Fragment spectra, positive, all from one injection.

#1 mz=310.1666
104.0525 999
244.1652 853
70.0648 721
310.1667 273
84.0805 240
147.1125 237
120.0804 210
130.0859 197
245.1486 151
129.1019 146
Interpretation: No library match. Tentative formulas, best first: C13H28NO5S+ 0.10. Low-mass fragments fit 84.0805 C5H10N+, 70.0648 C4H8N+. Possible markers: 84.0805 (lysine or pipecolate immonium), 70.0648 (proline immonium). RT = 230 s

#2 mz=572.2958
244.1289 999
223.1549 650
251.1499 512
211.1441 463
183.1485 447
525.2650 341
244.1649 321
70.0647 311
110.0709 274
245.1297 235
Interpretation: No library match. No confident formula. Low-mass fragments fit 110.0709 C5H8N3+, 70.0647 C4H8N+. Possible markers: 110.0709 (histidine immonium), 70.0647 (proline immonium). RT = 232 s

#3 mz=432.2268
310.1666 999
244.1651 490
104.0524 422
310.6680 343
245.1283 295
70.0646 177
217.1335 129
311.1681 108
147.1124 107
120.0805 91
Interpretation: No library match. No confident formula. Low-mass fragments fit 147.1124 C6H15N2O2+, 70.0646 C4H8N+. Possible markers: 70.0646 (proline immonium). RT = 232 s

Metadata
Organism: Burkholderia
Instrument: impact
Extract: solid-phase extraction
Medium: LB
Strain: Burkholderia cenocepacia K56-2
Time: 48 h
Data set: Burkholderia trimethoprim LB
Tags: Burkholderia, Trimethoprim
